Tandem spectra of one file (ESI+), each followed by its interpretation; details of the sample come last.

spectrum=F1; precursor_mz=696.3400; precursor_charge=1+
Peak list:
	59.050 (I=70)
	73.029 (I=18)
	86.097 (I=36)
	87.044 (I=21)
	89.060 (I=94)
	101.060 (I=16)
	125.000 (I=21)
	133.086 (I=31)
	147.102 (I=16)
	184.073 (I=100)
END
Small ions: 89.060 C4H9O2+, 87.044 C4H7O2+, 86.097 C5H12N+, 73.029 C3H5O2+, 59.050 C3H7O+. It comes off at 8.6 min.

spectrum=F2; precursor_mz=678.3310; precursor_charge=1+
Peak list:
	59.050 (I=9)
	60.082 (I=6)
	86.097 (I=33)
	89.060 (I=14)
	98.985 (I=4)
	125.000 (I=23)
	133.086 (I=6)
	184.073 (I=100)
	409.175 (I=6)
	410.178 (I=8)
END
Small ions: 89.060 C4H9O2+, 86.097 C5H12N+, 60.082 C3H10N+, 59.050 C3H7O+. It comes off at 8.6 min.

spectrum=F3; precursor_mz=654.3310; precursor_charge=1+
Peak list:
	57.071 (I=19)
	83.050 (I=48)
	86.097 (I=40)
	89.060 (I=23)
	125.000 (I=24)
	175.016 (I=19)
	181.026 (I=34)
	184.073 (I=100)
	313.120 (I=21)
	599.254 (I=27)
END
Tentative composition C33H54NO8P2+. It comes off at 8.6 min.
Annotated peaks: m/z 57.071 C4H9+; m/z 83.050 C5H7O+; m/z 125.000 C2H6O4P+; m/z 175.016 C6H8O4P+; m/z 181.026 C5H10O5P+; m/z 184.073 C5H15NO4P+; m/z 313.120 C15H22O5P+

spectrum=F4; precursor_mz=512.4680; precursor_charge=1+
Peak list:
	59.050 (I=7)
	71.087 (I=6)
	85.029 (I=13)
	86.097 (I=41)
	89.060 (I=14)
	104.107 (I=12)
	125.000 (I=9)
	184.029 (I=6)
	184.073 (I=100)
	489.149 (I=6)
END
Small ions: 104.107 C5H14NO+, 89.060 C4H9O2+, 86.097 C5H12N+, 85.029 C4H5O2+, 71.087 C5H11+, 59.050 C3H7O+. It comes off at 8.6 min.

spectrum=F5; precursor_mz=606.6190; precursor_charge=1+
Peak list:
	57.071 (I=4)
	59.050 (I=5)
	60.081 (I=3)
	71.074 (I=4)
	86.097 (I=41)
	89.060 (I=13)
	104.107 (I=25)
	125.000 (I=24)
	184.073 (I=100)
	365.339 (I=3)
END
Small ions: 104.107 C5H14NO+, 89.060 C4H9O2+, 86.097 C5H12N+. It comes off at 8.6 min.

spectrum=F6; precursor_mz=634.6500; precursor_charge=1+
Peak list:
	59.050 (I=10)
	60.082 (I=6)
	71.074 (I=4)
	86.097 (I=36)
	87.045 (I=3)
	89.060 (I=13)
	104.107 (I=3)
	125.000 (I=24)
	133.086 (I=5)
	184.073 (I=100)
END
Small ions: 89.060 C4H9O2+, 86.097 C5H12N+, 60.082 C3H10N+, 59.050 C3H7O+. It comes off at 8.6 min.

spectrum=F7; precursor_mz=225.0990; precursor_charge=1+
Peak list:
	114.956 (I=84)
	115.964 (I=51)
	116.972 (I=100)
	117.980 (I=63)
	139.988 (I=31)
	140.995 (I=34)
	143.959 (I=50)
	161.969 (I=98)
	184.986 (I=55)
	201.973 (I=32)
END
Likely inorganic or metal-containing ion. A better scan would help confirm this. It comes off at 8.6 min.

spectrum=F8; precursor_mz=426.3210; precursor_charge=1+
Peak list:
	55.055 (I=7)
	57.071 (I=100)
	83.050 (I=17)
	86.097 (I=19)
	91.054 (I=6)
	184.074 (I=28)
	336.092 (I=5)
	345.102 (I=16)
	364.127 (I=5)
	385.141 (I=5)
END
Tentative composition C24H44NO5+. It comes off at 8.6 min.
Annotated peaks: m/z 55.055 C4H7+; m/z 57.071 C4H9+; m/z 83.050 C5H7O+; m/z 86.097 C5H12N+; m/z 91.054 C7H7+

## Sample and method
Species: Papio
MS platform: Q Exactive
Preparation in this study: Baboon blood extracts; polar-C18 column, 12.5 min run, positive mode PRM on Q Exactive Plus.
Material: blood
Method: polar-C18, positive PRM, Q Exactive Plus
Project: Massive UTEP BB Pos PRM 04192019
